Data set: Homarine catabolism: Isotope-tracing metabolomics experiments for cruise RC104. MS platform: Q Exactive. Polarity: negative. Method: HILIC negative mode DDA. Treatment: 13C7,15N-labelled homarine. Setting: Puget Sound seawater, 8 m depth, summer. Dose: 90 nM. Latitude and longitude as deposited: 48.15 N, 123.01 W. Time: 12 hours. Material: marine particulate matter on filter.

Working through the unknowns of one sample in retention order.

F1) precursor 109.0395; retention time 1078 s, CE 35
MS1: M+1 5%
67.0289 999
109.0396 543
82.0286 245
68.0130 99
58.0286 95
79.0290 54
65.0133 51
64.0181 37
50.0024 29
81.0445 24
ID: Mass differences fit HCN to 82.0286, C2H2O to 67.0289. Low-mass fragments fit 82.0286 C4H4NO-, 79.0290 C4H3N2-, 68.0130 C3H2NO-, 67.0289 C3H3N2-.

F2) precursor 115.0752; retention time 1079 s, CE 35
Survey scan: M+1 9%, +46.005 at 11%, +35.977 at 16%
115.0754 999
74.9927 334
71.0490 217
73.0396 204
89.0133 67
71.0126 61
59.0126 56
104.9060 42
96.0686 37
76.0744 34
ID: Mass differences fit C4H8 to 59.0126. Low-mass fragments fit 73.0396 C2H5N2O-, 71.0126 C3H3O2-, 59.0126 C2H3O2-.

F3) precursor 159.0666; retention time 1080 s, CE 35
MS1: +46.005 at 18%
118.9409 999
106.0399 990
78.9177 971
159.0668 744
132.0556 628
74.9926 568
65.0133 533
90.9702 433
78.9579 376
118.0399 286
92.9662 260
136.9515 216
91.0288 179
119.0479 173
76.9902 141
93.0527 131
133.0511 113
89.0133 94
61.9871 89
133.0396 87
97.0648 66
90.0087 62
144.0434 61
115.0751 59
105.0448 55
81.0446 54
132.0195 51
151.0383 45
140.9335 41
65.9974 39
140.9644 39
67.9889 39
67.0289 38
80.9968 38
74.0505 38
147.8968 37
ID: Best ion formula, uncertain: C8H7N4-. The call may need more than this one scan.

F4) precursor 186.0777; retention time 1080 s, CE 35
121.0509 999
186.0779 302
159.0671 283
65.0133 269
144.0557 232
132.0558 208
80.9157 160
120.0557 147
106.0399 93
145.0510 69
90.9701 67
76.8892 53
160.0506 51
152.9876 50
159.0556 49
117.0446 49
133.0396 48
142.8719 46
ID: Ion C9H8N5-, likely [M-H]- of C9H9N5; structure open. A better scan would help confirm this. Estimated probability 0.88.
Peak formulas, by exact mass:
  m/z 186.0779 C9H8N5- precursor
  m/z 159.0671 C8H7N4- loss of HCN
  m/z 145.0510 C7H5N4- loss of C2H3N
  m/z 144.0557 C8H6N3- loss of CH2N2
  m/z 132.0558 C7H6N3- loss of C2H2N2
  m/z 121.0509 C5H5N4- loss of C4H3N
  m/z 120.0557 C6H6N3- loss of C3H2N2
  m/z 117.0446 C7H5N2- loss of C2H3N3
  m/z 106.0399 C5H4N3- loss of C4H4N2
  m/z 65.0133 C3HN2- loss of C6H7N3

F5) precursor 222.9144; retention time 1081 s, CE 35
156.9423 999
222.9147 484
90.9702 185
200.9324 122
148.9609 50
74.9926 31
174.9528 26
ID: Likely inorganic or metal-containing ion. Estimated probability 0.80.

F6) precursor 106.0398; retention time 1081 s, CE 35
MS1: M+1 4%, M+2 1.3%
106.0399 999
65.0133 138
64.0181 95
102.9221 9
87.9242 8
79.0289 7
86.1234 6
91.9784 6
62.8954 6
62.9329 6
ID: Low-mass fragments fit 79.0289 C4H3N2-, 64.0181 C4H2N-.

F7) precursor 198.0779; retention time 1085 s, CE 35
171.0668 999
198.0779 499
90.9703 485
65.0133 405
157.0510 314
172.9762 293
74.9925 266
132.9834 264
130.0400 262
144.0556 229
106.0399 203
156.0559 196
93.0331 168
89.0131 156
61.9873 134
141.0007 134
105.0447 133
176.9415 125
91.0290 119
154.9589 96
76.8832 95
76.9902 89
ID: Low-mass fragments fit 106.0399 C5H4N3-, 105.0447 C6H5N2-, 91.0290 C5H3N2-.

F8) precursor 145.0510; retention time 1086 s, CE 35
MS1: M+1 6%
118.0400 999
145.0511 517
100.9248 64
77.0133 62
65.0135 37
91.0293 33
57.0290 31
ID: Ion C7H5N4-, likely [M-H]- of C7H6N4; structure open. Estimated probability 0.80.
Peak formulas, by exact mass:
  m/z 145.0511 C7H5N4- precursor
  m/z 118.0400 C6H4N3- loss of HCN
  m/z 77.0133 C4HN2- loss of C3H4N2

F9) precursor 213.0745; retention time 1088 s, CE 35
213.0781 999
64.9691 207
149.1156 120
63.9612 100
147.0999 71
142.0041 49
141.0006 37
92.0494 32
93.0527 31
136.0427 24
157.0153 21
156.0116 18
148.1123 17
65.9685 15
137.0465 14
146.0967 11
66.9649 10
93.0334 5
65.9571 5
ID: Low-mass fragments fit 146.0967 C10H12N-, 92.0494 C6H6N-. The spectrum may be mixed.

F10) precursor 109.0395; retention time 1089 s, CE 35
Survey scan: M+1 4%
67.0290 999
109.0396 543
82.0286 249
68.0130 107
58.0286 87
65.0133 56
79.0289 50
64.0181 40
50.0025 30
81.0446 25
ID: Mass differences fit HCN to 82.0286, C2H2O to 67.0290. Low-mass fragments fit 82.0286 C4H4NO-, 68.0130 C3H2NO-, 67.0290 C3H3N2-.

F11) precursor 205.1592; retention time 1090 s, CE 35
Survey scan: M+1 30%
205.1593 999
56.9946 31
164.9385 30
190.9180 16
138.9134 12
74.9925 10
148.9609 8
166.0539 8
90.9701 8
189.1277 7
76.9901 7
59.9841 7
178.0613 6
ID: Best ion formula, uncertain: C14H21O-. A better scan would help confirm this.

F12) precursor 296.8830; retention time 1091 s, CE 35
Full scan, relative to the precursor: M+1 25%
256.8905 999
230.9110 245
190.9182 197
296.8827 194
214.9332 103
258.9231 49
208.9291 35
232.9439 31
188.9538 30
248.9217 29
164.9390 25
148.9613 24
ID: Likely inorganic or metal-containing ion. Estimated probability 0.80.

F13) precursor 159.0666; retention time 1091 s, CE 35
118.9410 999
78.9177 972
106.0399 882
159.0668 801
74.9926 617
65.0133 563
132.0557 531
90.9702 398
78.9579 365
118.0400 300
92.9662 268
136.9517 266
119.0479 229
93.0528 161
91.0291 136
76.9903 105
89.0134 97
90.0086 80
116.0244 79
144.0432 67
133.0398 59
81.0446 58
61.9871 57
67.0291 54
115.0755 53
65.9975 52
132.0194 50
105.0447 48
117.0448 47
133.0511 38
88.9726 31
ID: Low-mass fragments fit 118.0400 C6H4N3-, 115.0755 C6H11O2-, 106.0399 C5H4N3-, 91.0291 C5H3N2-, 81.0446 C4H5N2-, 67.0291 C3H3N2-. The spectrum may be mixed.

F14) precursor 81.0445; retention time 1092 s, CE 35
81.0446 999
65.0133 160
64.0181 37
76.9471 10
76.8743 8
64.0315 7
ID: Mass differences fit NH3 to 64.0181. Low-mass fragments fit 64.0181 C4H2N-.

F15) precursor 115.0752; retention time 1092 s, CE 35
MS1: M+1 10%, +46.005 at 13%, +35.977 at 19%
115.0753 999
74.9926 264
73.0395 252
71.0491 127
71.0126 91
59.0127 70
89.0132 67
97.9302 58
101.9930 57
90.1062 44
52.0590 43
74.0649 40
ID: Mass differences fit C4H8 to 59.0127. Low-mass fragments fit 73.0395 C2H5N2O-, 71.0126 C3H3O2-, 59.0127 C2H3O2-.

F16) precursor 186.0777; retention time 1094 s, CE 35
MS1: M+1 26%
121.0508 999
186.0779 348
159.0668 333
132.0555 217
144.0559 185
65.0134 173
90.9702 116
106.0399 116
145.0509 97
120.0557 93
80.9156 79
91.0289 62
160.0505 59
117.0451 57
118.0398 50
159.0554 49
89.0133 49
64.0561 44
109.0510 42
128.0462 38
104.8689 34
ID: Low-mass fragments fit 132.0555 C7H6N3-, 118.0398 C6H4N3-, 117.0451 C7H5N2-, 106.0399 C5H4N3-, 91.0289 C5H3N2-.
